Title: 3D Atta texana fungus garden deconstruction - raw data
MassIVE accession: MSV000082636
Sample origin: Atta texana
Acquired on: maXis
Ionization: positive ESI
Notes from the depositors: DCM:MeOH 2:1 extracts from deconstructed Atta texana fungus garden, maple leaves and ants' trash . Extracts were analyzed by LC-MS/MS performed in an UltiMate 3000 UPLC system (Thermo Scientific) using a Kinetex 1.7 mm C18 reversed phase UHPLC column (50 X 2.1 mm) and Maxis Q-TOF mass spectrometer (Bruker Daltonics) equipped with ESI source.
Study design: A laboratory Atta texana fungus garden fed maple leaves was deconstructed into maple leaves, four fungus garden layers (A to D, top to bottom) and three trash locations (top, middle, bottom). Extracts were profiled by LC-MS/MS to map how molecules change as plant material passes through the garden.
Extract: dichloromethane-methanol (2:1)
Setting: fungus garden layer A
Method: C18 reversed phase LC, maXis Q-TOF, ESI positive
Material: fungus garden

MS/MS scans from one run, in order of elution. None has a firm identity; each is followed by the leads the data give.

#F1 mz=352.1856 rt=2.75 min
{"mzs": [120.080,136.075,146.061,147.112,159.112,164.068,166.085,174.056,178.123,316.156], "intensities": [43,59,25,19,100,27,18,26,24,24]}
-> Low-mass fragments fit 147.112 C6H15N2O2+. No formula scored well. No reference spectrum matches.

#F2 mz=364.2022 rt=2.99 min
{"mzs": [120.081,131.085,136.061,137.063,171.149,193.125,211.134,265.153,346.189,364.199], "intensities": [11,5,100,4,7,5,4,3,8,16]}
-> Low-mass fragments fit 171.149 C9H19N2O+, 120.081 C8H10N+. No formula scored well. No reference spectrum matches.

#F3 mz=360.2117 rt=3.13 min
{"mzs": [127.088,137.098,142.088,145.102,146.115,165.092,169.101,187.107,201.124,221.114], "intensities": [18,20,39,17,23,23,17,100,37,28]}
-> Tentative composition C16H30N3O6+. This scan alone may not settle the call.
Fragment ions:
m/z 221.114 C8H17N2O5+ (loss of C8H13NO)
m/z 187.107 C8H15N2O3+ (loss of C8H15NO3)
m/z 169.101 C13H13+ (loss of C3H17N3O6)

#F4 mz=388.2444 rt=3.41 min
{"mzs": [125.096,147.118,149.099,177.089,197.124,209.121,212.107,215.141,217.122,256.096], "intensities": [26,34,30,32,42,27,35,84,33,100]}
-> No formula scored well. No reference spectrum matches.

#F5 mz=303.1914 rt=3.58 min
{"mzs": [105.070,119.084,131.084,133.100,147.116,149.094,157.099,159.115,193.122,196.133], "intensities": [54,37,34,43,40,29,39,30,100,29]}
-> Low-mass fragments fit 147.116 C11H15+, 105.070 C8H9+. No formula scored well. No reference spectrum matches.

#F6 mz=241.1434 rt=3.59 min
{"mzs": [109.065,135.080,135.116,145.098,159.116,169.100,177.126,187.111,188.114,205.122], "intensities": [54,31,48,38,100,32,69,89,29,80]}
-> The ion is C13H21O4+.

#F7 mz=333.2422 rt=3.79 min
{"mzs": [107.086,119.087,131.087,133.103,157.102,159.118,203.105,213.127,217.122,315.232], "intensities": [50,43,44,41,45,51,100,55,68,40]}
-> The ion is C21H33O3+. Much of the strong signal is not assigned to this ion.

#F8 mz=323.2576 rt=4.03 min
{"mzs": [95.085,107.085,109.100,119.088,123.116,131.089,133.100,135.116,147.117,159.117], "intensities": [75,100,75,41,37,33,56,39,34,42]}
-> The ion is C20H35O3+.

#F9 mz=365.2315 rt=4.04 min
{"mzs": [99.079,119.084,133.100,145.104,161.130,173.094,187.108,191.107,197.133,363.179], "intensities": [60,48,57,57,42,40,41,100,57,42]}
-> The ion is C21H33O5+.

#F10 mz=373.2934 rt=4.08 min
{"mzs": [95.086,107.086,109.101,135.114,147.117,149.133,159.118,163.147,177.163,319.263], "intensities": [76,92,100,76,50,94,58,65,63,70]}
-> C21H41O5+; most likely C21H40O5 as [M+H]+. No structure assigned. This scan alone may not settle the call.
Fragment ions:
m/z 319.263 C21H35O2+ (loss of 3 H2O)
m/z 177.163 C13H21+ (loss of C8H20O5)
m/z 163.147 C12H19+
m/z 159.118 C12H15+
m/z 149.133 C11H17+
m/z 147.117 C11H15+
m/z 109.101 C8H13+
m/z 107.086 C8H11+
m/z 95.086 C7H11+

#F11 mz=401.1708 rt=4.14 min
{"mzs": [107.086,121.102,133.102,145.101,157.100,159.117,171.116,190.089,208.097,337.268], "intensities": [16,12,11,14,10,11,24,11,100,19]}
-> Tentative composition C21H25N2O6+.
Fragment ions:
m/z 208.097 C11H14NO3+ (loss of C10H11NO3)
m/z 171.116 C13H15+
m/z 159.117 C12H15+
m/z 157.100 C12H13+
m/z 107.086 C8H11+

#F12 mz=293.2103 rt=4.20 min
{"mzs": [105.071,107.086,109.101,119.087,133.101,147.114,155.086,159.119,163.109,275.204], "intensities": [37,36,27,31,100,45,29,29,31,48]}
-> The ion is C18H29O3+.

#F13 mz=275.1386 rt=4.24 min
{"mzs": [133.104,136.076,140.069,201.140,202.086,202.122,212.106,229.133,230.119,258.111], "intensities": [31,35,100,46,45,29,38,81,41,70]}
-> C15H19N2O3+; most likely C15H18N2O3 as [M+H]+. No structure assigned.

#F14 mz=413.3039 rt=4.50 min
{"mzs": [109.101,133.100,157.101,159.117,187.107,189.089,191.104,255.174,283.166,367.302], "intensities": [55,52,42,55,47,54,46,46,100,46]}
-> Tentative composition C27H41O3+.

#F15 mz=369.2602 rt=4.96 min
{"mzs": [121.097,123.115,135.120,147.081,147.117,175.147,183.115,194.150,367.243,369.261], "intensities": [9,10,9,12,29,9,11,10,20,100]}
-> Low-mass fragments fit 147.117 C11H15+. No formula scored well. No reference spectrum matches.

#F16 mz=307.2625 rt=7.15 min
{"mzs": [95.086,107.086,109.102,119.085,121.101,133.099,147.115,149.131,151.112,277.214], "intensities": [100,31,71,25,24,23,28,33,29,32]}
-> The ion is C20H35O2+.

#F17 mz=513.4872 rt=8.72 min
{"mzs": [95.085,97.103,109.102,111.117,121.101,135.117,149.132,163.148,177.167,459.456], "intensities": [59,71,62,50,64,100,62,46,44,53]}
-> Tentative composition C32H65O4+.
Fragment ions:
m/z 459.456 C32H59O+ (loss of 3 H2O)
m/z 163.148 C12H19+
m/z 149.132 C11H17+
m/z 135.117 C10H15+
m/z 111.117 C8H15+
m/z 109.102 C8H13+
m/z 95.085 C7H11+

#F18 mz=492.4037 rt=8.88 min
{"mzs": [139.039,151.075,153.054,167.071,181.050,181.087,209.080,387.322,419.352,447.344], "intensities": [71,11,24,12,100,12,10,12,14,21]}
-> Tentative composition C30H54NO4+.
Fragment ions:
m/z 419.352 C27H47O3+ (loss of C3H7NO)
m/z 209.080 C11H13O4+
m/z 181.050 C9H9O4+
m/z 153.054 C8H9O3+
m/z 151.075 C9H11O2+
m/z 139.039 C7H7O3+

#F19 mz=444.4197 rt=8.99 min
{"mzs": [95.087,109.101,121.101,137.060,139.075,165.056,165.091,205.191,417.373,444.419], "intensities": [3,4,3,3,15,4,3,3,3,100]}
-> Tentative composition C30H54NO+. This scan alone may not settle the call.

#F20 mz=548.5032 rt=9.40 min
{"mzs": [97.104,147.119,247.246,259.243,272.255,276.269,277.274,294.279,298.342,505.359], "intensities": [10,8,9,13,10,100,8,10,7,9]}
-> Probably Cer 35:3;O2, C35H65NO3, as [M+H]+.
Fragment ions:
m/z 294.279 C19H36NO+
m/z 276.269 C19H34N+

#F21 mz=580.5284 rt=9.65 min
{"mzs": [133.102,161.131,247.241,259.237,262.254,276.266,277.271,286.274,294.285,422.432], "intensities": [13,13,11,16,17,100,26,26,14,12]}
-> Tentative composition C36H70NO4+.

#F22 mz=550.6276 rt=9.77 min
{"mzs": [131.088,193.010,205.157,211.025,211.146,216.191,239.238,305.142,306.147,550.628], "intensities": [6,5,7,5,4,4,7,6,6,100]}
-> Tentative composition C38H80N+.

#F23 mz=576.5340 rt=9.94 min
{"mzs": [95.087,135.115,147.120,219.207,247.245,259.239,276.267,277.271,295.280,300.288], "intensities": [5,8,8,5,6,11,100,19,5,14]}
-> Probably Cer 37:3;O2, C37H69NO3, as [M+H]+.
Fragment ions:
m/z 276.267 C19H34N+

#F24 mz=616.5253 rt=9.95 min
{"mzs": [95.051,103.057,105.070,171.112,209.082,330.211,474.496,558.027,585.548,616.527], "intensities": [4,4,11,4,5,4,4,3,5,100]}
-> Tentative composition C37H71NNaO4+. Another ion of the same compound would help confirm this.

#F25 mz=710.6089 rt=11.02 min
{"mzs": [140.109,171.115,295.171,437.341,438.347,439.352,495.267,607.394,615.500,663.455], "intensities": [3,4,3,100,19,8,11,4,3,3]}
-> Tentative composition C46H80NO4+. Another ion of the same compound would help confirm this.
Fragment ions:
m/z 437.341 C30H45O2+
